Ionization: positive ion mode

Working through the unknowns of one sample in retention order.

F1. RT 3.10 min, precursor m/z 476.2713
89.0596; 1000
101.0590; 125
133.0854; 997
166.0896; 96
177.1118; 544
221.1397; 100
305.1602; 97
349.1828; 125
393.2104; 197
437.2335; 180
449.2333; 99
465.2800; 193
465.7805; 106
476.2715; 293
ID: By mass alone: 89.0596 C4H9O2+.

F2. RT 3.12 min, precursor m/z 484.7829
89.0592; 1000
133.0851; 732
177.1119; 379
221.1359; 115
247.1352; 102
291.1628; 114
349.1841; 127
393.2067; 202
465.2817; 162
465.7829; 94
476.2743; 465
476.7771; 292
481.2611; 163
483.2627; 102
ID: By mass alone: 89.0592 C4H9O2+.

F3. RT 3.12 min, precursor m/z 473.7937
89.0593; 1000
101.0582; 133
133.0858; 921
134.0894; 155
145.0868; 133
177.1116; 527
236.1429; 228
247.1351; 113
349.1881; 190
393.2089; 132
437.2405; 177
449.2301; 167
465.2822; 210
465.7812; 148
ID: By mass alone: 133.0858 C6H13O3+, 89.0593 C4H9O2+.

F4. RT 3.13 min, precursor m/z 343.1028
123.0812; 54
125.0586; 60 "C7H9O2+"
137.0584; 64 "C8H9O2+"
140.0447; 78
153.0921; 73
169.0534; 46
171.1046; 59
181.0495; 1000 "C9H9O4+ (loss of C6H10O5)"
182.0538; 109
184.1331; 45
199.0582; 134
307.1881; 74
325.0927; 168
341.1946; 86
ID: Ion formula probably C15H19O9+. (p = 0.64)

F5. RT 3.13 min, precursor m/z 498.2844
87.0444; 122 "C4H7O2+"
89.0595; 917
101.0599; 135 "C5H9O2+"
133.0857; 1000
151.0379; 121 "C8H7O3+"
166.0898; 109
177.1126; 401
261.1294; 106
393.2092; 157 "C28H27NO+•"
437.2394; 227
449.2332; 100 "C28H33O5+ (loss of CH7NO)"
481.2629; 208
487.2881; 126
498.2810; 184 "precursor"
ID: Ion formula probably C29H40NO6+. This scan alone may not settle the call. (p = 0.81)

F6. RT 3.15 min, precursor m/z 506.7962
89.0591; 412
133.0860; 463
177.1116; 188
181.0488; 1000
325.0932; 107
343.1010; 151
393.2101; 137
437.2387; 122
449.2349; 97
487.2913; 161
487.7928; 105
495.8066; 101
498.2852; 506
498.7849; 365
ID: By mass alone: 133.0860 C6H13O3+, 89.0591 C4H9O2+.

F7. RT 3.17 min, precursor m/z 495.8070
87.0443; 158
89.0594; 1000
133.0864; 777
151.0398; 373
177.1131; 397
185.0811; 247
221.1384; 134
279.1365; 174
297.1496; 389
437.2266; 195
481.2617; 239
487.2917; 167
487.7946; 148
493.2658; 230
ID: By mass alone: 89.0594 C4H9O2+, 87.0443 C4H7O2+.

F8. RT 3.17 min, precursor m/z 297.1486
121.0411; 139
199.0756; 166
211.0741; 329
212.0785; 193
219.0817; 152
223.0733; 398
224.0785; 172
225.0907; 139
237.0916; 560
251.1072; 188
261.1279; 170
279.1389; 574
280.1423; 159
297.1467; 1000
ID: Ion formula C19H21O3+; adduct and structure open. This scan alone may not settle the call.
